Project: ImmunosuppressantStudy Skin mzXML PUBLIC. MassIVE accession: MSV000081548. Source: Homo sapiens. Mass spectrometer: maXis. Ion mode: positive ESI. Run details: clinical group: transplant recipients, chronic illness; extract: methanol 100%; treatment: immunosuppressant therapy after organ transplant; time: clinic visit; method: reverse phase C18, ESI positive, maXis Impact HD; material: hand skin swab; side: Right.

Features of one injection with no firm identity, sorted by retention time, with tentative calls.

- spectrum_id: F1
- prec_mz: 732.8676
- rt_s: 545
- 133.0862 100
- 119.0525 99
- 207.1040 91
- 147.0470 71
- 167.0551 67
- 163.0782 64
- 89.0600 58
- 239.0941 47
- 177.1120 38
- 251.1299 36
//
Low-mass fragments fit 89.0600 C4H9O2+. Commonly read as 89.0600 (polyethylene glycol unit), though other structures fit. No formula scored well. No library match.

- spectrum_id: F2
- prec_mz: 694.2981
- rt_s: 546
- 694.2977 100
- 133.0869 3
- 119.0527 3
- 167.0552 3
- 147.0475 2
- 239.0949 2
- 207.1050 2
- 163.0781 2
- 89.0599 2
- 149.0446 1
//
Low-mass fragments fit 89.0599 C4H9O2+. Commonly read as 89.0599 (polyethylene glycol unit), though other structures fit. No formula scored well. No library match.

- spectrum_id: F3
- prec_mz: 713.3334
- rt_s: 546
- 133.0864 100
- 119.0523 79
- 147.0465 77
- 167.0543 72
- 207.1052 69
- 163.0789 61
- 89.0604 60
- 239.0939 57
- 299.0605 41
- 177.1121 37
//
Low-mass fragments fit 89.0604 C4H9O2+. Commonly read as 89.0604 (polyethylene glycol unit), though other structures fit. No formula scored well. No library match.

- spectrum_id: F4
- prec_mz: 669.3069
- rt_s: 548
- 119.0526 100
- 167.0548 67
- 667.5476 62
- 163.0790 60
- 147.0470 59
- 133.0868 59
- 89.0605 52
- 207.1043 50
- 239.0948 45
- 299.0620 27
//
Low-mass fragments fit 89.0605 C4H9O2+. Commonly read as 89.0605 (polyethylene glycol unit), though other structures fit. No formula scored well. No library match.

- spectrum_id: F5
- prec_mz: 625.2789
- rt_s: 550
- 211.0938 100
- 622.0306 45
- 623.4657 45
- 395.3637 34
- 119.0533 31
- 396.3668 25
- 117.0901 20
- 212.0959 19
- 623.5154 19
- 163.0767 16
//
No formula scored well. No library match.

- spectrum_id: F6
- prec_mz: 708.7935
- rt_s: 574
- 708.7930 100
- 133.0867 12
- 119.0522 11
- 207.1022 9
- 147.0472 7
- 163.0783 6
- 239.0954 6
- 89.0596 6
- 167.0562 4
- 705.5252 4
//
Low-mass fragments fit 89.0596 C4H9O2+. Commonly read as 89.0596 (polyethylene glycol unit), though other structures fit. No formula scored well. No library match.

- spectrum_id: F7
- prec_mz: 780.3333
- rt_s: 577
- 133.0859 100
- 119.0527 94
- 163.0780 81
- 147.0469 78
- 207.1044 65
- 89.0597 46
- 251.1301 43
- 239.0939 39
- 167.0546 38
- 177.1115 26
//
Low-mass fragments fit 89.0597 C4H9O2+. Commonly read as 89.0597 (polyethylene glycol unit), though other structures fit. No formula scored well. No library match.

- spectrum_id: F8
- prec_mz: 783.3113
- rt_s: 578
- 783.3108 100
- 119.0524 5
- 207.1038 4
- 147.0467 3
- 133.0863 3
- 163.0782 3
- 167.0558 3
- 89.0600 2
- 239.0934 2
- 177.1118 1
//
Low-mass fragments fit 89.0600 C4H9O2+. Commonly read as 89.0600 (polyethylene glycol unit), though other structures fit. No formula scored well. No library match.

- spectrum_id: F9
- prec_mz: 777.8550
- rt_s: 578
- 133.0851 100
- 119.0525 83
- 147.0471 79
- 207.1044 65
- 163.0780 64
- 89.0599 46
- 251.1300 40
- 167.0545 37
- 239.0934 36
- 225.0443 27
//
Low-mass fragments fit 89.0599 C4H9O2+. Commonly read as 89.0599 (polyethylene glycol unit), though other structures fit. No formula scored well. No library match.

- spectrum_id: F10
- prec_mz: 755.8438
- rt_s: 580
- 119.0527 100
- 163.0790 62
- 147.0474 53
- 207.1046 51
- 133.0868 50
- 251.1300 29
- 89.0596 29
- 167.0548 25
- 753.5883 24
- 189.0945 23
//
Low-mass fragments fit 89.0596 C4H9O2+. Commonly read as 89.0596 (polyethylene glycol unit), though other structures fit. No formula scored well. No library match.

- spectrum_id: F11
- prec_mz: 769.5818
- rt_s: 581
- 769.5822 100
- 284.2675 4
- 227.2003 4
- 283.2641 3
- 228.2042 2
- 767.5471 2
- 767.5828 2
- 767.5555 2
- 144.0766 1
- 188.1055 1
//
Low-mass fragments fit 144.0766 C5H10N3O2+. No formula scored well. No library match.

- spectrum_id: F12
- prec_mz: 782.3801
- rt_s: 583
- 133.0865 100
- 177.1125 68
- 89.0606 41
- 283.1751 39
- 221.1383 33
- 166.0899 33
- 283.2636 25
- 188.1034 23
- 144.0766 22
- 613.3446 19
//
Low-mass fragments fit 89.0606 C4H9O2+. Commonly read as 89.0606 (polyethylene glycol unit), though other structures fit. No formula scored well. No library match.

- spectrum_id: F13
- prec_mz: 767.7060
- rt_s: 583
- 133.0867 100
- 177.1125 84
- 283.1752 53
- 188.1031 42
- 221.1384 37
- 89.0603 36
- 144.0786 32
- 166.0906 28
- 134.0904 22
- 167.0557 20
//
Low-mass fragments fit 89.0603 C4H9O2+. Commonly read as 89.0603 (polyethylene glycol unit), though other structures fit. No formula scored well. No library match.

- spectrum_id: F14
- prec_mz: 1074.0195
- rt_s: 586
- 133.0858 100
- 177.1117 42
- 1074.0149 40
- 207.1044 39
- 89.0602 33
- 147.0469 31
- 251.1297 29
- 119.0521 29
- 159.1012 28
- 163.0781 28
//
Low-mass fragments fit 89.0602 C4H9O2+. Commonly read as 89.0602 (polyethylene glycol unit), though other structures fit. No formula scored well. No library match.

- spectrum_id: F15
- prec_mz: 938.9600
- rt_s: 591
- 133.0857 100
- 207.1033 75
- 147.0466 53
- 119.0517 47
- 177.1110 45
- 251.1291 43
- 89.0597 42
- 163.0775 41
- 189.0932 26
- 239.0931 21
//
Low-mass fragments fit 89.0597 C4H9O2+. Commonly read as 89.0597 (polyethylene glycol unit), though other structures fit. No formula scored well. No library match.
